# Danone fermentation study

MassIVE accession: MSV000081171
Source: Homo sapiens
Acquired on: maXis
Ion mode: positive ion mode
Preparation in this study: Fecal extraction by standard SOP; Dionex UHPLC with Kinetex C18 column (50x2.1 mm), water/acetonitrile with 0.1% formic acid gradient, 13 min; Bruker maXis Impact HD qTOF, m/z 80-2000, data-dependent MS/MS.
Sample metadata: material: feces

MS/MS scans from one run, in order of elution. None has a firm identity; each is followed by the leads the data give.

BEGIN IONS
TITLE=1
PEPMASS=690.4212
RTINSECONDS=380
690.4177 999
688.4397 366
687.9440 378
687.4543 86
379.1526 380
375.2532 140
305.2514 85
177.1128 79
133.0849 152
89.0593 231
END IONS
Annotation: Best ion formula, uncertain: C38H60NO10+.

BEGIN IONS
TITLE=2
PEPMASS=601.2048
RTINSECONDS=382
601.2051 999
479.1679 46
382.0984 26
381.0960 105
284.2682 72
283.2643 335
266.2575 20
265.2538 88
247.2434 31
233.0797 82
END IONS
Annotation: Best ion formula, uncertain: C32H34NaO10+. A better scan would help confirm this.

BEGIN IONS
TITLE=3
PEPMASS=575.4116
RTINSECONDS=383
575.4126 999 precursor
573.8442 19
573.3995 155
341.1059 27
337.1020 43
193.0859 34 C11H13O3+
163.0757 113 C10H11O2+
149.0598 142 C9H9O2+
133.0834 19
105.0322 21
END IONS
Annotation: Ion C29H60NaO9+, likely [M+Na]+ of C29H60O9; structure open. Class: Organooxygen compounds. Another ion of the same compound would help confirm this.

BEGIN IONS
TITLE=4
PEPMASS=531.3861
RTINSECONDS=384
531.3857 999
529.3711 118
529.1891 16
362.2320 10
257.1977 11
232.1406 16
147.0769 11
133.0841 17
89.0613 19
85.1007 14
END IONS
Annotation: Best ion formula, uncertain: C27H56NaO8+. Another ion of the same compound would help confirm this.

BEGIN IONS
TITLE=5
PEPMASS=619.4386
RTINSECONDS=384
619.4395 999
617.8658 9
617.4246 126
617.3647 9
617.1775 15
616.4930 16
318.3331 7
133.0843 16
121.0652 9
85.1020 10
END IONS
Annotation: Best ion formula, uncertain: C31H64NaO10+. Another ion of the same compound would help confirm this.

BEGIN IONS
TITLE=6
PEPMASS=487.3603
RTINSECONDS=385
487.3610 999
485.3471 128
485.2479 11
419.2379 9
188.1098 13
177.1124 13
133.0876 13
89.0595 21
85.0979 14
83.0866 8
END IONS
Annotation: Best ion formula, uncertain: C25H52NaO7+. Another ion of the same compound would help confirm this.

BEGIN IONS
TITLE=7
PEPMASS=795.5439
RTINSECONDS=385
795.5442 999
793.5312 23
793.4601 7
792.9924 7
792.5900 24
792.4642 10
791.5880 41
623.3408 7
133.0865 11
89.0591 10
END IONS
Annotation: Best ion formula, uncertain: C39H80NaO14+. Another ion of the same compound would help confirm this.

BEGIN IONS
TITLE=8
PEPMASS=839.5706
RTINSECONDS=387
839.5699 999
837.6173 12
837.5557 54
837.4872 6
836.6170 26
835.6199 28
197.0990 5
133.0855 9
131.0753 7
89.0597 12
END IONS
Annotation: Best ion formula, uncertain: C41H84NaO15+. Another ion of the same compound would help confirm this.

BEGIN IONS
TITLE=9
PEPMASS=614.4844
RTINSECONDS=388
614.4858 999 precursor
612.4695 27
611.3871 23
598.4681 85
597.4578 218 C31H65O10+ (loss of NH3)
415.2610 23
177.1083 70
133.0855 170 C6H13O3+
89.0593 137 C4H9O2+
85.1009 84 C6H13+
END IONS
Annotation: Tentatively CCCCCCCCCCCCCOCCOCCOCCOCCOCCOCCOCCOCCOCCO or a related isomer (C31H64O10, [M+NH4]+). Class: Organooxygen compounds.
Chance of each structure for C31H64O10 [M+NH4]+: CCCCCCCCCCCCCOCCOCCOCCOCCOCCOCCOCCOCCOCCO, p=0.37 | CC(C)CCCCCCCCCCOCCOCCOCCOCCOCCOCCOCCOCCOCCO, p=0.06 | CCCCCCCCCCC(C)COCCOCCOCCOCCOCCOCCOCCOCCOCCO, p=0.04 | other, p=0.53

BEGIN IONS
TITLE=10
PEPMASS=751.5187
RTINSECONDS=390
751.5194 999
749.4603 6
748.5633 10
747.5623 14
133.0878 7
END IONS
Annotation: Best ion formula, uncertain: C37H76NaO13+. Another ion of the same compound would help confirm this.

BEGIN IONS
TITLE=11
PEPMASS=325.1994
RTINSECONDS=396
325.1993 999 precursor
269.1353 13 C12H22NaO5+ (loss of C4H8)
186.2223 8
END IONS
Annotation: Tentatively dibutyl 2-butoxybutanedioate, CCCCOC(=O)CC(OCCCC)C(=O)OCCCC (C16H30O5, [M+Na]+). Another ion of the same compound would help confirm this.

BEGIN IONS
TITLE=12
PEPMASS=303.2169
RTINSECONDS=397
219.1590 33
201.1489 206 C11H21O3+
146.0896 71
145.0860 999 C7H13O3+
90.0268 34
89.0228 983 C3H5O3+
END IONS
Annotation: Likely dibutyl 2-butoxybutanedioate, CCCCOC(=O)CC(OCCCC)C(=O)OCCCC (C16H30O5, [M+H]+).
Chance of each structure for C16H30O5 [M+H]+: dibutyl 2-butoxybutanedioate, CCCCOC(=O)CC(OCCCC)C(=O)OCCCC, p=0.72 | bis(2-methylpropyl) 2-(2-methylpropoxy)butanedioate, CC(C)COC(=O)CC(OCC(C)C)C(=O)OCC(C)C, p=0.03 | other, p=0.25

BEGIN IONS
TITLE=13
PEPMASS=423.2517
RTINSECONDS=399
423.2514 273 precursor
367.1892 241 C16H32O7P+ (loss of C4H8)
311.1266 191 C12H24O7P+
293.1157 241 C12H22O6P+
237.0530 361 C8H14O6P+
199.0009 184 C4H8O7P+
180.9904 999 C4H6O6P+
162.9796 197 C4H4O5P+
152.9951 245 C3H6O5P+
134.9845 149 C3H4O4P+
END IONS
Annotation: Likely dibutyl 2-dibutoxyphosphorylbutanedioate, CCCCOC(=O)CC(C(=O)OCCCC)P(=O)(OCCCC)OCCCC (C20H39O7P, [M+H]+).
Chance of each structure for C20H39O7P [M+H]+: dibutyl 2-dibutoxyphosphorylbutanedioate, CCCCOC(=O)CC(C(=O)OCCCC)P(=O)(OCCCC)OCCCC, p=0.76 | other, p=0.24

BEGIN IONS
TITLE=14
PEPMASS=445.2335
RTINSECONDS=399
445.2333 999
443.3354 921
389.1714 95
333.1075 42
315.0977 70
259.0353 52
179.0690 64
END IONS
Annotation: Best ion formula, uncertain: C20H39NaO7P+.

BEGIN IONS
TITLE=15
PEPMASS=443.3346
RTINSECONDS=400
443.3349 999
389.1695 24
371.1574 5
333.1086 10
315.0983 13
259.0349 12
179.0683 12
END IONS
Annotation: Composition C23H48NaO6+; not identified further. Another ion of the same compound would help confirm this.
